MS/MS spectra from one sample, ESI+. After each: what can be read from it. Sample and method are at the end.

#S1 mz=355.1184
mz = 90.9767 | rel = 11
mz = 91.0542 | rel = 3
mz = 107.0504 | rel = 5
mz = 119.0491 | rel = 10 | id = C8H7O+
mz = 147.0441 | rel = 100 | id = C9H7O2+
mz = 148.0475 | rel = 11
mz = 211.0753 | rel = 4 | id = C14H11O2+
mz = 217.0891 | rel = 3
mz = 220.9347 | rel = 10
mz = 233.0995 | rel = 2
mz = 251.1109 | rel = 3
mz = 271.0959 | rel = 5 | id = C16H15O4+ loss of C4H4O2
mz = 288.9210 | rel = 3
mz = 308.9049 | rel = 2
Annotation: C20H19O6+; most likely C20H18O6 as [M+H]+. No structure assigned. Likely class: Cinnamic acids and derivatives. Estimated probability 0.86. Observed at 285 s.

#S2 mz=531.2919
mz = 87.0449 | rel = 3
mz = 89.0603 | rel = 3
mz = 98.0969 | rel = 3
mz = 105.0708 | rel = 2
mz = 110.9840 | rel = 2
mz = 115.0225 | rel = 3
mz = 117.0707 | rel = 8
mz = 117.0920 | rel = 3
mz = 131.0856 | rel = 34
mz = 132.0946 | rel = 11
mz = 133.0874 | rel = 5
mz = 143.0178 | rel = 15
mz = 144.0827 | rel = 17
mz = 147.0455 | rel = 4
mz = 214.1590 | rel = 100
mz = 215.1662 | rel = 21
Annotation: Low-mass fragments fit 131.0856 C10H11+, 117.0707 C9H9+. Observed at 284 s.

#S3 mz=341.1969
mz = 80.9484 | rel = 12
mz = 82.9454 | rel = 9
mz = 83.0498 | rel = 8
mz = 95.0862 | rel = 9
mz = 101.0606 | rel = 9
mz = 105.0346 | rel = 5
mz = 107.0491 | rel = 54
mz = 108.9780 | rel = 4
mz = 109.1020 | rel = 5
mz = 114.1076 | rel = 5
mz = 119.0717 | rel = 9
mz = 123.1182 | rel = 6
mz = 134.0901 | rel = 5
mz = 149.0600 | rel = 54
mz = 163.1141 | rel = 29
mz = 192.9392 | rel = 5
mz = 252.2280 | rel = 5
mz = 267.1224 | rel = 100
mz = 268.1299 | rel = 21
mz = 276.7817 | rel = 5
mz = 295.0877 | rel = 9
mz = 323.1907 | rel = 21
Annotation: Formula candidates: C18H29O6+ 0.60. The first would be C18H28O6 as [M+H]+. If C18H29O6+: main product ions: 267.1224 C14H19O5+, 149.0600 C9H9O2+, 109.1020 C8H13+, 107.0491 C7H7O+, 101.0606 C5H9O2+, 95.0862 C7H11+, 83.0498 C5H7O+. Observed at 277 s.

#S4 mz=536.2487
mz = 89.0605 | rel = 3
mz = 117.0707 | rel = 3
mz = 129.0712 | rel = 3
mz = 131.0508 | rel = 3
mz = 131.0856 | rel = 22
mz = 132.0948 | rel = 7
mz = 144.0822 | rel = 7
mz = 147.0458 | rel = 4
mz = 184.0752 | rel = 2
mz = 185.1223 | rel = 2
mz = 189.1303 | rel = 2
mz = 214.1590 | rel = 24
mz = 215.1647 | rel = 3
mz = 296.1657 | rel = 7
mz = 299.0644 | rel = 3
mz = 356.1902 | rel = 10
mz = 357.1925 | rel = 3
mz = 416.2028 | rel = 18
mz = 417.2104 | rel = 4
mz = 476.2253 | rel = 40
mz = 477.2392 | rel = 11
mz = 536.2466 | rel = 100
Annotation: Low-mass fragments fit 131.0856 C10H11+, 117.0707 C9H9+, 89.0605 C4H9O2+. Observed at 282 s.

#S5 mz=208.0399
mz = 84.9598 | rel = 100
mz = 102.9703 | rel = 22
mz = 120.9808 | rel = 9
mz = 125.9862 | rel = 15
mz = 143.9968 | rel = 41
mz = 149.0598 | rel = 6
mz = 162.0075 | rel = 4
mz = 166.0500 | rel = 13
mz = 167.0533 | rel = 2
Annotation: Probably not a sample metabolite as such: calcium adduct ion, CaC7H10N3O2+. Estimated probability 0.80. Observed at 278 s.

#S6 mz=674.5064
mz = 89.0608 | rel = 3
mz = 99.0805 | rel = 5 | id = C6H11O+
mz = 101.0961 | rel = 3
mz = 115.0754 | rel = 13 | id = C6H11O2+
mz = 117.0911 | rel = 100 | id = C6H13O2+
mz = 118.0959 | rel = 7
mz = 133.0878 | rel = 2
mz = 175.1330 | rel = 37 | id = C9H19O3+
mz = 176.1363 | rel = 4
mz = 233.1787 | rel = 12 | id = C15H23NO+•
mz = 291.2216 | rel = 3
mz = 447.3461 | rel = 9
mz = 448.3596 | rel = 3
Annotation: Likely PPG (11), CC(O)COC(C)COC(C)COC(C)COC(C)COC(C)COC(C)COC(C)COC(C)COC(C)COC(C)CO (C33H68O12, [M+NH4]+). Likely class: Organooxygen compounds. Estimated probability 0.71. Observed at 283 s.
Possible structures for C33H68O12 [M+NH4]+ (probability): 71% PPG (11), CC(O)COC(C)COC(C)COC(C)COC(C)COC(C)COC(C)COC(C)COC(C)COC(C)COC(C)CO | 29% something else

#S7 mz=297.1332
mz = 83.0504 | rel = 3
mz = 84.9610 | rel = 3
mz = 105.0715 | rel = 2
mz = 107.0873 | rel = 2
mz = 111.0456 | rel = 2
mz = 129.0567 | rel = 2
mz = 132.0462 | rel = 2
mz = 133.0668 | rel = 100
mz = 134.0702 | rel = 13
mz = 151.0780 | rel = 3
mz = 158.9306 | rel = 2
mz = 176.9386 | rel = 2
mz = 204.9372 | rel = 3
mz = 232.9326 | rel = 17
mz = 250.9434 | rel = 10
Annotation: Ion formula C15H21O6+; adduct and structure open. This scan alone may not settle the call. Much of the strong signal is not assigned to this ion. Observed at 284 s.

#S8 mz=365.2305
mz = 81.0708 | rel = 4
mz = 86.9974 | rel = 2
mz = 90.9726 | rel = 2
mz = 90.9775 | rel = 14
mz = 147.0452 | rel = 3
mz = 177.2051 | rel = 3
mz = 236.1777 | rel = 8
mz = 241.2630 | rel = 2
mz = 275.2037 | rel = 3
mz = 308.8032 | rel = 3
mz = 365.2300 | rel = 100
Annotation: Ion formula probably C19H34NaO5+. This ion alone may not settle the call. Observed at 281 s.

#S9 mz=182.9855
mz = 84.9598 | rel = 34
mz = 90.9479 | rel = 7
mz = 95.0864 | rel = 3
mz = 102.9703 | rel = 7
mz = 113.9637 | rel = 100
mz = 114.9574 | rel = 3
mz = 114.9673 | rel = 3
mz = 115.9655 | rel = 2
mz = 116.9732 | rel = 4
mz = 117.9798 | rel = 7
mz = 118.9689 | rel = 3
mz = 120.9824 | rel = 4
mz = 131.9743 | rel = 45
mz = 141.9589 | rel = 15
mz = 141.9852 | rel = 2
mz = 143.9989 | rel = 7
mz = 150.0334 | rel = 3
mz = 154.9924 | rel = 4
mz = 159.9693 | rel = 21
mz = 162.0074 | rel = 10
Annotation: Likely inorganic or metal-containing ion. Estimated probability 0.80. Observed at 281 s.

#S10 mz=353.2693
mz = 79.0545 | rel = 5 | id = C6H7+
mz = 81.0701 | rel = 13 | id = C6H9+
mz = 93.0709 | rel = 6
mz = 95.0856 | rel = 12 | id = C7H11+
mz = 107.0493 | rel = 6 | id = C7H7O+
mz = 107.0856 | rel = 7 | id = C8H11+
mz = 109.1013 | rel = 9 | id = C8H13+
mz = 119.0493 | rel = 8 | id = C8H7O+
mz = 121.1027 | rel = 7
mz = 123.1184 | rel = 6
mz = 135.1168 | rel = 7 | id = C10H15+
mz = 147.0441 | rel = 100 | id = C9H7O2+
mz = 149.1347 | rel = 6
mz = 163.1507 | rel = 4
mz = 173.1351 | rel = 4
mz = 211.0757 | rel = 6
mz = 230.1401 | rel = 11
mz = 243.2149 | rel = 5
mz = 261.2211 | rel = 19 | id = C18H29O+ loss of C3H8O3
mz = 262.2244 | rel = 5
mz = 271.0964 | rel = 8
mz = 308.9000 | rel = 4
Annotation: C21H37O4+; most likely C21H36O4 as [M+H]+. No structure assigned. Estimated probability 0.94. Observed at 287 s.

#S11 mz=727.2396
mz = 91.0548 | rel = 2
mz = 107.0504 | rel = 2
mz = 119.0505 | rel = 8
mz = 147.0441 | rel = 100 | id = C9H7O2+
mz = 148.0492 | rel = 9
mz = 167.0705 | rel = 20 | id = C9H11O3+
mz = 168.0753 | rel = 2
mz = 181.0499 | rel = 10 | id = C9H9O4+
mz = 245.0580 | rel = 5
mz = 245.0807 | rel = 94 | id = C14H13O4+
mz = 246.0844 | rel = 14
mz = 279.1043 | rel = 2
mz = 307.1010 | rel = 6 | id = C12H19O9+
mz = 339.1288 | rel = 12 | id = C13H23O10+
mz = 367.1176 | rel = 12 | id = C21H19O6+
mz = 368.1307 | rel = 3
mz = 383.1507 | rel = 4
mz = 384.1251 | rel = 4
mz = 399.1447 | rel = 19 | id = C22H23O7+
mz = 400.1540 | rel = 5
mz = 417.1618 | rel = 10
mz = 563.2043 | rel = 5 | id = C35H31O7+
Annotation: C40H39O13+; most likely C40H38O13 as [M+H]+. No structure assigned. Estimated probability 0.74. Observed at 280 s.
Possible structures for C40H38O13 [M+H]+ (probability): 10% COc1cc(C2OC(c3cc(OC)c(O)c(OC)c3)C(COC(=O)C=Cc3ccc(O)cc3)C2COC(=O)C=Cc2ccc(O)cc2)cc(C=O)c1O | 90% something else

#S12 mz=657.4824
mz = 80.0553 | rel = 3
mz = 85.9727 | rel = 3
mz = 89.0606 | rel = 14 | id = C4H9O2+ (piece *COC(C)CO)
mz = 115.0765 | rel = 14
mz = 117.0910 | rel = 100 | id = C6H13O2+
mz = 133.0877 | rel = 15
mz = 165.9173 | rel = 3
mz = 166.0916 | rel = 4
mz = 175.1329 | rel = 28 | id = C9H19O3+
mz = 177.1152 | rel = 5
mz = 201.9645 | rel = 4
mz = 263.1071 | rel = 4
mz = 447.3532 | rel = 6
Annotation: Likely PPG (11), CC(O)COC(C)COC(C)COC(C)COC(C)COC(C)COC(C)COC(C)COC(C)COC(C)COC(C)CO (C33H68O12, [M+H]+). Likely class: Organooxygen compounds. This scan alone may not settle the call. Estimated probability 0.74. Observed at 284 s.
Possible structures for C33H68O12 [M+H]+ (probability): 74% PPG (11), CC(O)COC(C)COC(C)COC(C)COC(C)COC(C)COC(C)COC(C)COC(C)COC(C)COC(C)CO | 26% something else

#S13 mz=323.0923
mz = 147.0462 | rel = 13
mz = 182.1194 | rel = 8
mz = 207.0831 | rel = 9
mz = 219.0807 | rel = 23 | id = C16H11O+
mz = 220.0873 | rel = 5
mz = 233.0630 | rel = 4
mz = 235.0793 | rel = 22
mz = 236.0848 | rel = 15
mz = 247.0753 | rel = 41 | id = C17H11O2+ loss of C2H4O3
mz = 261.0952 | rel = 6
mz = 262.0650 | rel = 9
mz = 263.0696 | rel = 23 | id = C17H11O3+ loss of C2H4O2
mz = 264.0775 | rel = 34 | id = C17H12O3+•
mz = 265.0848 | rel = 21 | id = C17H13O3+ loss of C2H2O2
mz = 277.0858 | rel = 57 | id = C18H13O3+ loss of CH2O2
mz = 278.0940 | rel = 12 | id = C18H14O3+•
mz = 279.1058 | rel = 14
mz = 291.0690 | rel = 13
mz = 291.1028 | rel = 5
mz = 295.1015 | rel = 14
mz = 305.0836 | rel = 4
mz = 323.0915 | rel = 100 | id = precursor
Annotation: C19H15O5+; most likely C19H14O5 as [M+H]+. No structure assigned. Estimated probability 0.76. Observed at 286 s.

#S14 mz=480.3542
mz = 84.0453 | rel = 16 | id = C4H6NO+
mz = 85.0293 | rel = 12 | id = C4H5O2+
mz = 86.0606 | rel = 6 | id = C4H8NO+
mz = 95.0861 | rel = 4 | id = C7H11+
mz = 102.0549 | rel = 29 | id = C4H8NO2+
mz = 104.0716 | rel = 14 | id = C4H10NO2+
mz = 123.1175 | rel = 4 | id = C9H15+
mz = 188.0945 | rel = 13
mz = 206.1055 | rel = 23
mz = 207.1070 | rel = 4
mz = 224.1134 | rel = 41 | id = C8H18NO6+
mz = 282.2832 | rel = 16
mz = 300.2936 | rel = 16
mz = 318.3004 | rel = 63 | id = C18H40NO3+
mz = 319.3081 | rel = 18
mz = 324.2922 | rel = 4
mz = 342.3068 | rel = 14
mz = 360.3107 | rel = 25 | id = C20H42NO4+
mz = 361.3179 | rel = 5
mz = 444.3401 | rel = 11
mz = 462.3496 | rel = 17
mz = 480.3538 | rel = 100 | id = precursor
Annotation: C24H50NO8+; most likely C24H49NO8 as [M+H]+. No structure assigned. This scan alone may not settle the call. Estimated probability 0.92. Observed at 278 s.

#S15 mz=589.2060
mz = 80.9528 | rel = 3
mz = 89.0601 | rel = 4 | id = C4H9O2+
mz = 90.9772 | rel = 3
mz = 103.0399 | rel = 14 | id = C4H7O3+
mz = 105.0712 | rel = 17
mz = 133.0648 | rel = 24 | id = C9H9O+
mz = 137.0615 | rel = 15
mz = 147.0441 | rel = 37 | id = C9H7O2+
mz = 161.0598 | rel = 100 | id = C10H9O2+
mz = 161.1974 | rel = 4
mz = 162.0649 | rel = 14
mz = 167.0719 | rel = 4
mz = 191.0728 | rel = 7
mz = 193.0860 | rel = 72 | id = C11H13O3+
mz = 194.0913 | rel = 7
mz = 215.0698 | rel = 8 | id = C13H11O3+
mz = 233.0824 | rel = 19
mz = 425.1636 | rel = 6
Annotation: Ion formula probably C31H34NaO10+. Estimated probability 0.58. Observed at 278 s.

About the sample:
Species: Zea mays with Bacillus subtilis
Mass spectrometer: Q-Exactive
Preparation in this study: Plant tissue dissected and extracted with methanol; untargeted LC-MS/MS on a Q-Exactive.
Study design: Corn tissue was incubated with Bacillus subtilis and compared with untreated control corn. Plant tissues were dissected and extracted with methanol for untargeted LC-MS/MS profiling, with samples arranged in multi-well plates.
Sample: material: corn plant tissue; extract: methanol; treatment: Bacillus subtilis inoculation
Project: Corn-Bacillus Interaction V
